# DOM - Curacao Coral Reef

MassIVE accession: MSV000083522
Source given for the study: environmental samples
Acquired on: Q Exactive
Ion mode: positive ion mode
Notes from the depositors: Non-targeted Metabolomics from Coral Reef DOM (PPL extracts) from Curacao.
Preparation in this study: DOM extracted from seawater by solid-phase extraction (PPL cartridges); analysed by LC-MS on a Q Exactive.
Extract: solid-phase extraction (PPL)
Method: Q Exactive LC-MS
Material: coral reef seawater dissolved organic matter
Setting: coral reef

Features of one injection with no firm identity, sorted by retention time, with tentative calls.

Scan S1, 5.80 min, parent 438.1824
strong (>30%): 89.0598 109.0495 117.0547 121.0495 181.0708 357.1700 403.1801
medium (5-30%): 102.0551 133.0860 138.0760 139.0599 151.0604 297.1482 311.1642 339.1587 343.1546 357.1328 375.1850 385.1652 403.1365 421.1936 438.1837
By mass alone: 151.0604 C5H11O5+, 133.0860 C6H13O3+, 121.0495 C4H9O4+, 117.0547 C5H9O3+, 109.0495 C3H9O4+, 102.0551 C4H8NO2+, 89.0598 C4H9O2+.

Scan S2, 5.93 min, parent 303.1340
strong (>30%): 257.1280 [C15H17N2O2+ (CH2O2 lost)] 285.1227 [C16H17N2O3+ (H2O lost)] 293.7365
medium (5-30%): 81.0701 [C6H9+] 95.0855 [C7H11+] 107.0856 [C8H11+ (C8H8N2O4 lost)] 119.0855 [C9H11+ (C7H8N2O4 lost)] 143.0860 [C11H11+ (C5H8N2O4 lost)] 145.1015 [C11H13+ (C5H6N2O4 lost)] 157.1010 [C12H13+ (C4H6N2O4 lost)] 159.1171 [C12H15+ (C4H4N2O4 lost)] 171.1167 [C13H15+ (C3H4N2O4 lost)] 183.1160 [C14H15+ (C2H4N2O4 lost)] 197.1332 [C15H17+ (CH2N2O4 lost)] 211.1484 229.1337 [C14H17N2O+ (C2H2O3 lost)] 239.1443 243.1128 [C14H15N2O2+ (C2H4O2 lost)] 247.0962 [C14H15O4+ (C2H4N2 lost)] 257.1540 284.7313 285.1501
Ion C16H19N2O4+, likely [M+H]+ of C16H18N2O4; structure open. Confidence 0.89.
Candidates for C16H18N2O4 [M+H]+, with the chance of each: 10% C=CC1=C(C)C(=CC2=C(C)C(CCC(=O)O)C(=O)N2)NC1=O; 5% C=CC1=C(C)C(=O)NC1=CC1=C(C)C(CCC(=O)O)C(=O)N1; 85% none of these

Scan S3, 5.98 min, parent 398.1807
strong (>30%): 89.0598 [C4H9O2+] 133.0860 [C6H13O3+] 317.1383 [C18H21O5+ (CH7NO3 lost)] 335.1486 [C18H23O6+ (CH5NO2 lost)] 345.1328 [C19H21O6+ (2 H2O + NH3 lost)] 345.1700 363.1433 [C19H23O7+ (H2O + NH3 lost)] 363.1815 380.3178 381.1537 [C19H25O8+ (NH3 lost)]
medium (5-30%): 87.0442 [C4H7O2+] 100.1122 243.1375 [C16H19O2+ (C3H9NO6 lost)] 257.1171 [C16H17O3+ (C3H11NO5 lost)] 271.1328 [C17H19O3+ (C2H9NO5 lost)] 289.1431 [C17H21O4+ (C2H7NO4 lost)] 299.1274 [C18H19O4+ (CH9NO4 lost)] 299.1641 303.1227 [C17H19O5+ (C2H9NO3 lost)] 317.1749 327.1591 381.1926
Ion formula C19H28NO8+; adduct and structure open. Confidence 1.00.

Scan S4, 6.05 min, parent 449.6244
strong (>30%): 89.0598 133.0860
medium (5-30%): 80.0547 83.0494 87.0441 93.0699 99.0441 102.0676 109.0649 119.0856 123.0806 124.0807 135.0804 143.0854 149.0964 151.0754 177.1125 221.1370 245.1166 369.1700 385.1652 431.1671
By mass alone: 151.0754 C9H11O2+, 149.0964 C10H13O+, 143.0854 C11H11+, 135.0804 C9H11O+, 133.0860 C6H13O3+, 123.0806 C8H11O+, 119.0856 C9H11+, 109.0649 C7H9O+, 99.0441 C5H7O2+, 93.0699 C7H9+, 89.0598 C4H9O2+, 87.0441 C4H7O2+, 83.0494 C5H7O+.

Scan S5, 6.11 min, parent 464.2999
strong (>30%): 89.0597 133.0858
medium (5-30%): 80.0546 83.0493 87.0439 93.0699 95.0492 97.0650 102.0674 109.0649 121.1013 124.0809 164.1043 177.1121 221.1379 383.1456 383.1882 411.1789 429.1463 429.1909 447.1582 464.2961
By mass alone: 133.0858 C6H13O3+, 121.1013 C9H13+, 109.0649 C7H9O+, 97.0650 C6H9O+, 95.0492 C6H7O+, 93.0699 C7H9+, 89.0597 C4H9O2+, 87.0439 C4H7O2+, 83.0493 C5H7O+. Ranked ion formulas (unconfirmed): C26H42NO6+ 0.12.

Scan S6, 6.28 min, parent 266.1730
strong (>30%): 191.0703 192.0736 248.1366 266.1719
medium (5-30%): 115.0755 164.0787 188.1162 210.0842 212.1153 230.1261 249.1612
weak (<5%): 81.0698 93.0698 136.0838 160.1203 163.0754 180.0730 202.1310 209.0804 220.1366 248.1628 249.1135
Ion formula C13H25NNaO3+; adduct and structure open. This ion alone may not settle the call.

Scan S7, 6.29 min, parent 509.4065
strong (>30%): 491.3200 491.3958 [C28H51N4O3+ (H2O lost)] 509.4065 [precursor]
medium (5-30%): 100.1121 [C6H14N+] 110.0965 [C7H12N+] 111.0999 114.0914 [C6H12NO+] 196.1698 [C12H22NO+] 209.1653 [C12H21N2O+] 213.1962 [C12H25N2O+] 378.3114 [C22H40N3O2+ (C6H13NO2 lost)] 435.3289 473.3093
weak (<5%): 93.0701 [C7H9+] 96.0809 [C6H10N+] 184.1338 [C10H18NO2+] 265.2270 [C16H29N2O+] 266.2119 [C16H28NO2+] 282.2532 [C16H32N3O+] 326.2794 [C18H36N3O2+ (C10H17NO2 lost)] 396.3232 417.3170
Ion C28H53N4O4+, likely [M+H]+ of C28H52N4O4; structure open. This scan alone may not settle the call. Confidence 0.86.

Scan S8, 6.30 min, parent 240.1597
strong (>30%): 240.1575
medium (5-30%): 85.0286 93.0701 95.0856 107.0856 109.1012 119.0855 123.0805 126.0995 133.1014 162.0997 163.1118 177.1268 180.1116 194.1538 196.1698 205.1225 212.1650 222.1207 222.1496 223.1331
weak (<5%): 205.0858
Precursor loses NH3 to 223.1331, H2O to 222.1496, H2O + NH3 to 205.1225, CH2O2 to 194.1538. Ranked ion formulas (unconfirmed): C13H22NO3+ 0.94. Under C13H22NO3+: fragment formulas: 223.1331 C13H19O3+, 222.1496 C13H20NO2+, 212.1650 C12H22NO2+, 205.1225 C13H17O2+, 196.1698 C12H22NO+, 194.1538 C12H20NO+, 177.1268 C12H17O+, 163.1118 C11H15O+, 133.1014 C10H13+, 123.0805 C8H11O+, 119.0855 C9H11+, 109.1012 C8H13+, 107.0856 C8H11+, 95.0856 C7H11+, 93.0701 C7H9+, 85.0286 C4H5O2+.

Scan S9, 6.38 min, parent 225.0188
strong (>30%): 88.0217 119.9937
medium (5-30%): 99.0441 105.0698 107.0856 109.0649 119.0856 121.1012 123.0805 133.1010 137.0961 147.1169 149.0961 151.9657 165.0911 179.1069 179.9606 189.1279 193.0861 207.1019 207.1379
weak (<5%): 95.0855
Unknown.

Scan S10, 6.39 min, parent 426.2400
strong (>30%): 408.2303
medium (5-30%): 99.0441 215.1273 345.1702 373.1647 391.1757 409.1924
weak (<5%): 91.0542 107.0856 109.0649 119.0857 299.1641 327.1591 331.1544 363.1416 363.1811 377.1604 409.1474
Precursor loses H2O to 408.2303. Ranked ion formulas (unconfirmed): C22H37NO5P+ 0.74; C23H37ClNO4+ 0.13. If right, neutral C22H36NO5P, [M+H]+. Under C22H37NO5P+: assigned ions: 408.2303 C22H35NO4P+, 99.0441 C5H7O2+, 91.0542 C7H7+.

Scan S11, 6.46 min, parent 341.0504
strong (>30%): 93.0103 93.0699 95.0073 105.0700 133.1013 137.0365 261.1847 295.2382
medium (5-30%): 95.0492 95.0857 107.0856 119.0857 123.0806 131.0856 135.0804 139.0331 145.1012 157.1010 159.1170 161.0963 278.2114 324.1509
By mass alone: 135.0804 C9H11O+, 133.1013 C10H13+, 131.0856 C10H11+, 123.0806 C8H11O+, 119.0857 C9H11+, 107.0856 C8H11+, 105.0700 C8H9+, 95.0857 C7H11+, 95.0492 C6H7O+, 93.0699 C7H9+.

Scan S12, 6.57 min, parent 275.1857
strong (>30%): 113.0961 [C7H13O+ (C7H14O4 lost)] 193.1587 [C13H21O+ (CH6O4 lost)] 221.1536 [C14H21O2+ (3 H2O lost)] 239.1643 [C14H23O3+ (2 H2O lost)]
medium (5-30%): 81.0701 [C6H9+ (C8H18O5 lost)] 85.1013 [C6H13+ (C8H14O5 lost)] 91.0543 [C7H7+ (C7H20O5 lost)] 95.0855 [C7H11+ (C7H16O5 lost)] 97.0649 [C6H9O+ (C8H18O4 lost)] 101.0598 [C5H9O2+ (C9H18O3 lost)] 109.0648 [C7H9O+ (C7H18O4 lost)] 109.1013 [C8H13+ (C6H14O5 lost)] 111.0441 [C6H7O2+ (C8H20O3 lost)] 119.0856 [C9H11+ (C5H16O5 lost)] 129.0547 [C6H9O3+ (C8H18O2 lost)] 133.1013 [C10H13+ (C4H14O5 lost)] 137.0596 [C8H9O2+ (C6H18O3 lost)] 155.1067 [C9H15O2+ (C5H12O3 lost)] 161.0962 [C11H13O+ (C3H14O4 lost)] 161.1325 [C12H17+ (C2H10O5 lost)] 175.1481 [C13H19+ (CH8O5 lost)] 257.1537
Ion C14H27O5+, likely [M+H]+ of C14H26O5; structure open. Confidence 0.87.

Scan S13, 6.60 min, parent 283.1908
strong (>30%): 125.0962 [C8H13O+ (C8H14O3 lost)]
medium (5-30%): 107.0856 [C8H11+ (C8H16O4 lost)] 111.0806 [C7H11O+ (C9H16O3 lost)] 113.0597 [C6H9O2+ (C10H18O2 lost)] 139.0754 [C8H11O2+ (C8H16O2 lost)] 181.0860 [C10H13O3+ (C6H14O lost)] 205.1225 [C13H17O2+ (C3H10O2 lost)] 223.1323 [C13H19O3+ (C3H8O lost)] 265.1440
weak (<5%): 81.0701 119.0858 [C9H11+ (C7H16O4 lost)] 123.0804 [C8H11O+ (C8H16O3 lost)] 145.1012 [C11H13+ (C5H14O4 lost)] 159.1171 163.1118 [C11H15O+ (C5H12O3 lost)] 171.1017 [C9H15O3+ (C7H12O lost)] 177.1272 [C12H17O+ (C4H10O3 lost)] 181.1219 207.1017 219.1382 [C14H19O2+ (C2H8O2 lost)] 225.1116 [C12H17O4+ (C4H10 lost)] 247.1329
Ion C16H27O4+, likely [M+H]+ of C16H26O4; structure open. Confidence 0.77.

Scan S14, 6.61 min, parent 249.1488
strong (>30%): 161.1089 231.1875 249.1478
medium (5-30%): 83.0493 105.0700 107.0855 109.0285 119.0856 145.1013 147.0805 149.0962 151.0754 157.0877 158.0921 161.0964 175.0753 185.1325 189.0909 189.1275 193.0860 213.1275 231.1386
Ion C15H21O3+, likely [M+H]+ of C15H20O3; structure open.

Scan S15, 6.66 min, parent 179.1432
strong (>30%): 81.0701 [C6H9+ (C6H10O lost)] 84.0890 95.0856 [C7H11+ (C5H8O lost)] 98.1046 105.0700 [C8H9+ (C4H10O lost)] 119.0856 [C9H11+ (C3H8O lost)] 126.0996 133.1013 [C10H13+ (C2H6O lost)] 137.0961 [C9H13O+ (C3H6 lost)] 161.0964 161.1326 [C12H17+ (H2O lost)] 179.1423 [precursor]
medium (5-30%): 83.0857 [C6H11+ (C6H8O lost)] 91.0543 [C7H7+ (C5H12O lost)] 93.0699 [C7H9+ (C5H10O lost)] 97.0648 [C6H9O+ (C6H10 lost)] 97.1012 [C7H13+ (C5H6O lost)] 107.0856 [C8H11+ (C4H8O lost)] 108.0890 109.0649 [C7H9O+ (C5H10 lost)] 121.1012 [C9H13+ (C3H6O lost)] 135.1167 [C10H15+ (C2H4O lost)]
Ion formula C12H19O+; adduct and structure open. Confidence 1.00.

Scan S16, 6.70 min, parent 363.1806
strong (>30%): 299.1644 [C19H23O3+ (CH2O2 + H2O lost)] 317.1752 [C19H25O4+ (CH2O2 lost)] 327.1595 [C20H23O4+ (2 H2O lost)] 345.1708 363.1795 [precursor]
medium (5-30%): 105.0700 [C8H9+] 107.0858 [C8H11+] 119.0856 [C9H11+] 133.1013 [C10H13+] 145.1012 [C11H13+] 157.1009 [C12H13+] 159.1168 [C12H15+] 161.0963 [C11H13O+] 171.1167 [C13H15+ (C7H12O6 lost)] 183.1171 [C14H15+ (C6H12O6 lost)] 253.1602 257.1537 [C17H21O2+ (C3H6O4 lost)] 271.1695 [C18H23O2+ (C2H4O4 lost)] 281.1537 [C19H21O2+ (CH6O4 lost)] 285.1491 [C18H21O3+ (C2H6O3 lost)] 303.1601 345.1331
Ion C20H27O6+, likely [M+H]+ of C20H26O6; structure open. Confidence 0.92.

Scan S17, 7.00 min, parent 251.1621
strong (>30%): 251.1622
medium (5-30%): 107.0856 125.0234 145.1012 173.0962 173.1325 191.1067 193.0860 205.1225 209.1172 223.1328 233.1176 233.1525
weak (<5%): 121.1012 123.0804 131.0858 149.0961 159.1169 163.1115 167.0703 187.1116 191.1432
Precursor loses H2O to 233.1525. By mass alone: 163.1115 C11H15O+.

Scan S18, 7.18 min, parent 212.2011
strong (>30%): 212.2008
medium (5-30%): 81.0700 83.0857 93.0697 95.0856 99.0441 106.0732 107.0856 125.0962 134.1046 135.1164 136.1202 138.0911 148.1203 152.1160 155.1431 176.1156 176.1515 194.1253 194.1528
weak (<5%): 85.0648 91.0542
Best ion formula, uncertain: C13H26NO+.

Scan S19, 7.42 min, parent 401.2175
strong (>30%): 223.1329 [C13H19O3+ (C7H14O5 lost)] 251.1276 [C14H19O4+ (C6H14O4 lost)]
medium (5-30%): 95.0492 [C6H7O+] 95.0856 [C7H11+] 107.0853 [C8H11+] 109.0651 [C7H9O+] 119.0856 [C9H11+] 121.0648 [C8H9O+] 123.0440 [C7H7O2+] 125.0598 [C7H9O2+] 129.0547 [C6H9O3+] 133.1012 [C10H13+] 141.0548 [C7H9O3+] 143.0859 [C11H11+] 145.1012 [C11H13+] 157.1009 [C12H13+] 159.1168 [C12H15+] 161.0962 [C11H13O+] 167.0703 [C9H11O3+] 201.1120 [C10H17O4+] 211.1483 [C16H19+ (C4H14O8 lost)] 383.1797
Tentatively (AA-BD)2 cylic, O=C1CCCCC(=O)OCCCCOC(=O)CCCCC(=O)OCCCCO1 or a related isomer (C20H32O8, [M+H]+). Confidence 0.52.
Candidates, with the chance of each: 17% (AA-BD)2 cylic, O=C1CCCCC(=O)OCCCCOC(=O)CCCCC(=O)OCCCCO1 as [M+H]+; 3% (AA-BD)2 linear, O=C(O)CCCCC(=O)OCCCCOC(=O)CCCCC(=O)OCCCCO as [M+H-H2O]+; 80% none of these

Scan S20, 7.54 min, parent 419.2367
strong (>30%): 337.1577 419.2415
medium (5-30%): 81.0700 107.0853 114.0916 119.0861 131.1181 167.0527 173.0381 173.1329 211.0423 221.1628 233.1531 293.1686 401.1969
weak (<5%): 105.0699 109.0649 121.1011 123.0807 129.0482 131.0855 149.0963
Ranked ion formulas (unconfirmed): C23H35N2O3S+ 0.70. If right, neutral C23H34N2O3S, [M+H]+. Under C23H35N2O3S+: fragments: 337.1577 C17H25N2O3S+, 293.1686 C16H25N2OS+, 233.1531 C15H21O2+, 211.0423 C10H11O3S+, 173.1329 C13H17+, 167.0527 C9H11OS+, 149.0963 C10H13O+, 131.1181 C6H15N2O+, 131.0855 C10H11+, 129.0482 C5H9N2S+, 123.0807 C8H11O+, 121.1011 C9H13+, 119.0861 C9H11+, 114.0916 C6H12NO+, 109.0649 C7H9O+, 107.0853 C8H11+, 105.0699 C8H9+, 81.0700 C6H9+.

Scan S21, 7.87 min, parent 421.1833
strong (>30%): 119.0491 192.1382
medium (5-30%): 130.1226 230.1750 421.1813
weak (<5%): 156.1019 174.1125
By mass alone: 130.1226 C7H16NO+.

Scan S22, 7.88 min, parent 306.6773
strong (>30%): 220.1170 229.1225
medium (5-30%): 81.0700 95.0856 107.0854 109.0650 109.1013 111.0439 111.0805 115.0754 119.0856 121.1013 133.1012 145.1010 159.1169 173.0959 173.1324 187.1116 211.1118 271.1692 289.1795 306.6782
By mass alone: 95.0856 C7H11+, 81.0700 C6H9+.
